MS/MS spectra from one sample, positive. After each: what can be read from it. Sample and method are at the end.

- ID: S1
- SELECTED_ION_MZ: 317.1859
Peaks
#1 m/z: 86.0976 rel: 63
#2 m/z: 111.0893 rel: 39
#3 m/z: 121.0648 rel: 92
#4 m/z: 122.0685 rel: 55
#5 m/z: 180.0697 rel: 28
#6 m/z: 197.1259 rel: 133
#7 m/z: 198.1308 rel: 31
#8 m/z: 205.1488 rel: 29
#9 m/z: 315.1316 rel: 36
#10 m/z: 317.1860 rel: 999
Best ion formula, uncertain: C18H25N2O3+. It comes off at 2.7 min.

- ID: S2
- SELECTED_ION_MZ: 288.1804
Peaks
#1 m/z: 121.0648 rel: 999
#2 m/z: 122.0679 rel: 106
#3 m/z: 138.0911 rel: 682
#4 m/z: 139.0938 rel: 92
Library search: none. Formula candidates: C14H26NO5+ (38% of fragment height). Small ions: 138.0911 C8H12NO+. It comes off at 0.6 min.

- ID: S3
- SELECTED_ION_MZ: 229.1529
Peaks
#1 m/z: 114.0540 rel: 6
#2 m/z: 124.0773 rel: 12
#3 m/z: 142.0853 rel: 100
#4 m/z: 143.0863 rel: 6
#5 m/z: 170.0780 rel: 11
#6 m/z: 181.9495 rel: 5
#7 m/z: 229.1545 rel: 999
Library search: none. No confident formula. Mass differences fit C3H9N to 170.0780. Small ions: 114.0540 C5H8NO2+. It comes off at 0.6 min.

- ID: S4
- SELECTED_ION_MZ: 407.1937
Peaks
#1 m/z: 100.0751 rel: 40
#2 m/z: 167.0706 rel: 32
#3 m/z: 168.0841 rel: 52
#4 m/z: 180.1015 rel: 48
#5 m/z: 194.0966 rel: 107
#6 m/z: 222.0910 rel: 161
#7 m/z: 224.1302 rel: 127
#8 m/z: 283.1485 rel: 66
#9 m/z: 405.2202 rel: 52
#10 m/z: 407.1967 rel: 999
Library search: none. No confident formula. It comes off at 4.3 min.

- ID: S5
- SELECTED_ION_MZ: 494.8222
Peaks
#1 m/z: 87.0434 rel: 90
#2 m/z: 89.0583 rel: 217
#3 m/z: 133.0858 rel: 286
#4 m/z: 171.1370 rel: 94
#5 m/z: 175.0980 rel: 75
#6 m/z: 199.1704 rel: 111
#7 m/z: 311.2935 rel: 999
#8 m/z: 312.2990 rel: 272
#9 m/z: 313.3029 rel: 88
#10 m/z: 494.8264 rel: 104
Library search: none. No confident formula. Small ions: 133.0858 C6H13O3+, 87.0434 C4H7O2+. It comes off at 7.9 min.

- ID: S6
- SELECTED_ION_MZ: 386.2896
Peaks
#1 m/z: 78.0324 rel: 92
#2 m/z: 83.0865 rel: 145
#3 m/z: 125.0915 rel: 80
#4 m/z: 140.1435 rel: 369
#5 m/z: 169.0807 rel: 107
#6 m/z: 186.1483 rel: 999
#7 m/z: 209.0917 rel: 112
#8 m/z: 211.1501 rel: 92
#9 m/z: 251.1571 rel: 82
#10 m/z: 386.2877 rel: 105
Best ion formula, uncertain: C21H40NO5+. Confidence 0.66. It comes off at 4.3 min.
Possible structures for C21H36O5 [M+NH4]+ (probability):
Carboprost, CCCCCC(C)(O)C=CC1C(O)CC(O)C1CC=CCCCC(=O)O 0.14
not listed 0.86
Annotated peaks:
386.2877 precursor
186.1483 C10H20NO2+
140.1435 C9H18N+

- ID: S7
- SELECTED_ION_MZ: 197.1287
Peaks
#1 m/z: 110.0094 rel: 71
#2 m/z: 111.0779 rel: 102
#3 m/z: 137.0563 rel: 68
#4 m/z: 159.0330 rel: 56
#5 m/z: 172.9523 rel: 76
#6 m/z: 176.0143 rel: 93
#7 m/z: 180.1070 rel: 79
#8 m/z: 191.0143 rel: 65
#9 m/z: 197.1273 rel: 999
Best ion formula, uncertain: C10H17N2O2+. This scan alone may not settle the call. It comes off at 1.3 min.

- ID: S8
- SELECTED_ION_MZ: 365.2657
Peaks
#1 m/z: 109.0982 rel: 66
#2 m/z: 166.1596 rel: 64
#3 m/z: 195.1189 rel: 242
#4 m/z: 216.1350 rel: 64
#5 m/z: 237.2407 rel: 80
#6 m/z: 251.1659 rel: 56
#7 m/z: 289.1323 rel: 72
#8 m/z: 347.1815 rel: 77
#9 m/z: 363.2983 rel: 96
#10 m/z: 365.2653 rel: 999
Best ion formula, uncertain: C20H38NaO4+. This ion alone may not settle the call. It comes off at 6.5 min.

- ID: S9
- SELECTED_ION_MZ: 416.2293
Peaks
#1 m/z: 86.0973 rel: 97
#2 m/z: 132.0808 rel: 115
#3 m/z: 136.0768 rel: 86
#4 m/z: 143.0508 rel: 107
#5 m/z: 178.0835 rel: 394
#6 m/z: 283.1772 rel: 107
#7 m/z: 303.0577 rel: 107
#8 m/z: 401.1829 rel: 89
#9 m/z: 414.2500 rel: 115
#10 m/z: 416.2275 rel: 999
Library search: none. No confident formula. Small ions: 132.0808 C9H10N+. It comes off at 2.4 min.

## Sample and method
Sample origin: Homo sapiens
Acquired on: maXis impact HD
Preparation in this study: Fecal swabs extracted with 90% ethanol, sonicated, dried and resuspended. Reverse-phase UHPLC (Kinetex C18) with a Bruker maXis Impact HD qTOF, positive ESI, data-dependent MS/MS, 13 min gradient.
Material: stool (fecal swab)
Method: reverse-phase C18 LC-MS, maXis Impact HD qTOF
Extract: 90% ethanol-water
Dataset: American Gut Phase 1 - Metabolomics
